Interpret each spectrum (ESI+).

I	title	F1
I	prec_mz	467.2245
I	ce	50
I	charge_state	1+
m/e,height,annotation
70.065,999,C4H8N+
84.044,502,C4H6NO+
95.061,144,C5H7N2+
102.055,163,C4H8NO2+
110.072,117,C5H8N3+
115.087,128,C5H11N2O+
136.076,151,C8H10NO+
160.990,97,
212.200,118,C13H26NO+
269.126,144,C13H19NO5+•
270.744,109,
304.164,337,C14H20N6O2+•
321.902,116,
467.224,190,C20H31N6O7+ precursor
END
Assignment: [M+H]+ of C20H30N6O7; a weak lead is Arg-Glu-Tyr, NC(N)=NCCCC(N)C(=O)NC(CCC(=O)O)C(=O)NC(Cc1ccc(O)cc1)C(=O)O or something close to it. Retention 817 s.
Ranked candidates for C20H30N6O7 [M+H]+: 0.23 Arg-Glu-Tyr, NC(N)=NCCCC(N)C(=O)NC(CCC(=O)O)C(=O)NC(Cc1ccc(O)cc1)C(=O)O; 0.03 Glu-Arg-Tyr, NC(N)=NCCCC(NC(=O)C(N)CCC(=O)O)C(=O)NC(Cc1ccc(O)cc1)C(=O)O; 0.74 not listed

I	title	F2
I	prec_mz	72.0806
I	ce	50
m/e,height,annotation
55.054,999,C4H7+ (loss of NH3)
57.057,136,
72.081,997,C4H10N+ precursor
END
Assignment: Composition C4H10N+; not identified further. Possibly formed in the source. Retention 817 s.

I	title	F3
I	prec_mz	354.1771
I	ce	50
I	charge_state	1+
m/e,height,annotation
84.081,415,C5H10N+
94.065,114,C6H8N+
107.060,160,C6H7N2+
109.076,143,C6H9N2+
119.060,340,C7H7N2+
121.076,196,C7H9N2+
122.071,294,C6H8N3+
130.086,121,C6H12NO2+
131.827,105,
132.869,104,
134.072,332,C7H8N3+
135.055,131,C7H7N2O+
136.087,429,C7H10N3+
145.040,113,C8H5N2O+
147.055,462,C8H7N2O+
153.065,131,C7H9N2O2+
164.082,999,C8H10N3O+
264.099,117,
END
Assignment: Ion C15H24N5O5+, likely [M+H]+ of C15H23N5O5; structure open. Retention 818 s.

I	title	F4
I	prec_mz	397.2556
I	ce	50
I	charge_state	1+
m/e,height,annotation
83.060,42,C4H7N2+
84.081,725,C5H10N+
86.097,89,C5H12N+
93.045,35,
95.061,55,C5H7N2+
110.071,999,C5H8N3+
129.102,240,C6H13N2O+
152.144,40,C10H18N+
156.077,962,C6H10N3O2+
197.165,39,
269.162,85,
END
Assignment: [M+H]+ of C18H32N6O4; a weak lead is CC(C)CC(NC(=O)C(Cc1cnc[nH]1)NC(=O)C(N)CCCCN)C(=O)O or something close to it. Retention 818 s.

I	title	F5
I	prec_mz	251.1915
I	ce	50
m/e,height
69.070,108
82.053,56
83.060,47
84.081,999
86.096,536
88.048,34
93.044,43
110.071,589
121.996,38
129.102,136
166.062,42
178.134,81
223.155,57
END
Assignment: Small ions: 86.096 C5H12N+. Often a marker: 86.096 (leucine or isoleucine immonium); isomers are possible. Retention 818 s.

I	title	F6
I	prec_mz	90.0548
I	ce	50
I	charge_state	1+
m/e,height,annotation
44.049,999,C2H6N+ (loss of CH2O2)
90.055,56,C3H8NO2+ precursor
END
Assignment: [M+H]+ of C3H7NO2; best candidate, uncertain: Alanine, CC(N)C(=O)O. Retention 819 s.
Ranked candidates for C3H7NO2 [M+H]+: 0.51 Alanine, CC(N)C(=O)O; 0.13 Sarcosine, CNCC(=O)O; 0.36 not listed

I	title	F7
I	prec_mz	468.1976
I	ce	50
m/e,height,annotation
58.065,254,C3H8N+
70.065,400,C4H8N+
84.081,999,C5H10N+
110.097,358,C7H12N+
111.969,197,
END
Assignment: Tentative composition C25H31ClN5S+. Retention 819 s.
Ranked candidates for C25H32ClN5OS [M+H-H2O]+: 0.38 Imiclopazine, CN1CCN(CCN2CCN(CCCN3c4ccccc4Sc4ccc(Cl)cc43)CC2)C1=O; 0.62 not listed

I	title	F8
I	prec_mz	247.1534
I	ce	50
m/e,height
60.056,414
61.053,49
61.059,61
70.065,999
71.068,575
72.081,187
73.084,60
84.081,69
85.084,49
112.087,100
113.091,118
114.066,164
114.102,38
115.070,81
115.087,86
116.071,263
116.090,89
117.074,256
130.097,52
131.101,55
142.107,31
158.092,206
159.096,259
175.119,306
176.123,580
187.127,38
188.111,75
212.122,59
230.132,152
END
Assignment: Small ions: 130.097 C5H12N3O+, 115.087 C5H11N2O+, 114.066 C4H8N3O+, 84.081 C5H10N+, 72.081 C4H10N+, 70.065 C4H8N+. Often a marker: 70.065 (proline immonium); isomers are possible. The spectrum may be mixed. Retention 819 s.

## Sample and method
Mass spectrometer: Thermo Orbitrap Exploris 240
Run type: pooled QC
Sample metadata: material: Bacterial cells
Project: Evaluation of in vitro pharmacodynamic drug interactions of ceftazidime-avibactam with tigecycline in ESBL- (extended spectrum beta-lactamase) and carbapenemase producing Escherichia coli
